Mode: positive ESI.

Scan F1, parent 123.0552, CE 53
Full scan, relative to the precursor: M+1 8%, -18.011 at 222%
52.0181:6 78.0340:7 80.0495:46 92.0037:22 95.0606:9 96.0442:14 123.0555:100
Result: Tentatively Nicotinamide, NC(=O)c1cccnc1 (C6H6N2O, [M+H]+). Class: Pyridines and derivatives. RT 29.7 min.
Chance of each structure for C6H6N2O [M+H]+: Nicotinamide, NC(=O)c1cccnc1 (0.60) | other (0.40)
Assigned peaks: 123.0555: C6H7N2O+ precursor | 96.0442: C5H6NO+ | 95.0606: C5H7N2+ | 80.0495: C5H6N+ | 78.0340: C5H4N+ | 52.0181: C3H2N+

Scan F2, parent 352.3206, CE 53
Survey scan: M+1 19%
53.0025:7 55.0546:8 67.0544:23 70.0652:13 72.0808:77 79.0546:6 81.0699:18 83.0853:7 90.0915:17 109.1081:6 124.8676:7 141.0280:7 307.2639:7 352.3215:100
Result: Tentatively 2-(dimethylamino)ethyl (9Z,12Z)-octadeca-9,12-dienoate, CCCCCC=CCC=CCCCCCCCC(=O)OCCN(C)C or a related isomer (C22H41NO2, [M+H]+). Class: Fatty Acyls. RT 29.7 min.
Chance of each structure for C22H41NO2 [M+H]+: 2-(dimethylamino)ethyl (9Z,12Z)-octadeca-9,12-dienoate, CCCCCC=CCC=CCCCCCCCC(=O)OCCN(C)C (0.53) | N-(1-hydroxybutan-2-yl)octadeca-9,12-dienamide, CCCCCC=CCC=CCCCCCCCC(=O)NC(CC)CO (0.05) | other (0.42)
Assigned peaks: 352.3215: C22H42NO2+ precursor | 307.2639: C20H35O2+ | 90.0915: C4H12NO+ | 83.0853: C6H11+ | 81.0699: C6H9+ | 79.0546: C6H7+ | 72.0808: C4H10N+ | 70.0652: C4H8N+ | 67.0544: C5H7+ | 55.0546: C4H7+ | 53.0025: C3HO+

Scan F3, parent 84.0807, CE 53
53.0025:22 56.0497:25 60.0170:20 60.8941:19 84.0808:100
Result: Ion C5H10N+, likely [M+H]+ of C5H9N; structure open. The spectrum may be mixed. RT 29.7 min.

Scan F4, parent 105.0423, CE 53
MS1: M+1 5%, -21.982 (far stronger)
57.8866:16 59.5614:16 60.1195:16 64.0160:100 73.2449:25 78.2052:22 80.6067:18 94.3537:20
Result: Composition C4H6N2Na+; not identified further. This ion alone may not settle the call. Much of the strong signal is not assigned to this ion. RT 29.7 min.

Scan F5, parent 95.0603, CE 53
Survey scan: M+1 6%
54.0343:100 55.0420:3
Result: Composition C5H7N2+; not identified further. RT 29.8 min.
Assigned peaks: 54.0343: C3H4N+

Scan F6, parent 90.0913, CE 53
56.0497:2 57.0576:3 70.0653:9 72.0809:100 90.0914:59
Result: [M+H]+ of C4H11NO, probably Dimethylethanolamine, CN(C)CCO. Class: Organonitrogen compounds. The spectrum may be mixed. RT 29.8 min.
Chance of each structure for C4H11NO [M+H]+: Dimethylethanolamine, CN(C)CCO (0.77) | other (0.23)
Assigned peaks: 90.0914: C4H12NO+ precursor | 72.0809: C4H10N+

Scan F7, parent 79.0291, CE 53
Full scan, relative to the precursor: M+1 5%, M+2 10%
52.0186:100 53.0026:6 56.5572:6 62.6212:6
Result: Ion C4H3N2+, likely [M+H]+ of C4H2N2; structure open. RT 29.8 min.
Assigned peaks: 52.0186: C3H2N+

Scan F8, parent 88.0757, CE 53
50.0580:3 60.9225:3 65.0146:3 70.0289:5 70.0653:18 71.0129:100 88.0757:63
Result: Ion formula probably C4H10NO+. This scan alone may not settle the call. The spectrum may be mixed. RT 29.8 min.

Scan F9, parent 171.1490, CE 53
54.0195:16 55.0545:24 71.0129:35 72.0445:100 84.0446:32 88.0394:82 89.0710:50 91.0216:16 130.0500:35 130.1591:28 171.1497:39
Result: Ion C9H19N2O+, likely [M+H]+ of C9H18N2O; structure open. RT 29.8 min.

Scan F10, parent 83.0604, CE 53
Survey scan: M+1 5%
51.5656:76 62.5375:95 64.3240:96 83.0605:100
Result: Composition C4H7N2+; not identified further. This scan alone may not settle the call. Much of the strong signal is not assigned to this ion. RT 29.8 min.

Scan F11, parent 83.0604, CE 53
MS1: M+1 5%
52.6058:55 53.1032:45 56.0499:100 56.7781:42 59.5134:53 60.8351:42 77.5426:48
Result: Composition C4H7N2+; not identified further. This scan alone may not settle the call. Much of the strong signal is not assigned to this ion. RT 29.8 min.

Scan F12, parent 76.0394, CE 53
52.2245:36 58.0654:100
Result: Ion formula probably C2H6NO2+. This scan alone may not settle the call. Much of the strong signal is not assigned to this ion. RT 29.8 min.

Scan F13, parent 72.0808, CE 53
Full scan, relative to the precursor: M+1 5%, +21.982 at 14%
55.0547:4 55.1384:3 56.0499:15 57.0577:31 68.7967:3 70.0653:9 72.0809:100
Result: Composition C4H10N+; not identified further. RT 29.8 min.
Assigned peaks: 72.0809: C4H10N+ precursor | 56.0499: C3H6N+ | 55.0547: C4H7+

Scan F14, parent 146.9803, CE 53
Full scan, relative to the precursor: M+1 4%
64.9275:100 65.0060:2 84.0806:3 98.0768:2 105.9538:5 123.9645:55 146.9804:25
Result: Likely inorganic or metal-containing ion. RT 29.9 min.

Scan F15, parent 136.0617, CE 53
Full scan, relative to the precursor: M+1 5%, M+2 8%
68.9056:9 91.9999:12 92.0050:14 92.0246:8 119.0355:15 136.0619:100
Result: Composition C5H6N5+; not identified further. RT 29.9 min.

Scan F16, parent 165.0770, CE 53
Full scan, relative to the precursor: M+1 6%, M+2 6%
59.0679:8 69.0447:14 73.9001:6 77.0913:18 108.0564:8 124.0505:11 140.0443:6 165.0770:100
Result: Ion formula probably C7H9N4O+. RT 29.9 min.

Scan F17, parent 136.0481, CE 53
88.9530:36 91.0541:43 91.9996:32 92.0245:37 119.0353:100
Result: Composition C4H7N3NaO+; not identified further. This ion alone may not settle the call. The spectrum may be mixed. RT 29.9 min.

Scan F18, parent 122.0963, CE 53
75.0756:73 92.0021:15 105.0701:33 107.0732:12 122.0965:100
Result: Ion C8H12N+, likely [M+H]+ of C8H11N; structure open. The spectrum may be mixed. RT 29.9 min.

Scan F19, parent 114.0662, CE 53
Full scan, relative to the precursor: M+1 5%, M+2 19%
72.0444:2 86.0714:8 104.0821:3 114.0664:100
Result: [M+H]+ of C4H7N3O, probably Creatinine, CN1CC(=O)NC1=N. RT 29.9 min.
Chance of each structure: Creatinine, CN1CC(=O)NC1=N as [M+H]+ (0.71) | Creatine, CN(CC(=O)O)C(=N)N as [M+H-H2O]+ (0.05) | other (0.24)
Assigned peaks: 114.0664: C4H8N3O+ precursor | 86.0714: C3H8N3+ | 72.0444: C3H6NO+

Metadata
Organism: Mus musculus
Mass spectrometer: Thermo Q Exactive Orbitrap
Study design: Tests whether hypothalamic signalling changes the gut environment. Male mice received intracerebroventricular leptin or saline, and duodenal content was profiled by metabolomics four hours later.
Treatment: intracerebroventricular leptin
Time: 4 h after injection
Dose: 3 µg per mouse
Material: duodenum intestinal content
Run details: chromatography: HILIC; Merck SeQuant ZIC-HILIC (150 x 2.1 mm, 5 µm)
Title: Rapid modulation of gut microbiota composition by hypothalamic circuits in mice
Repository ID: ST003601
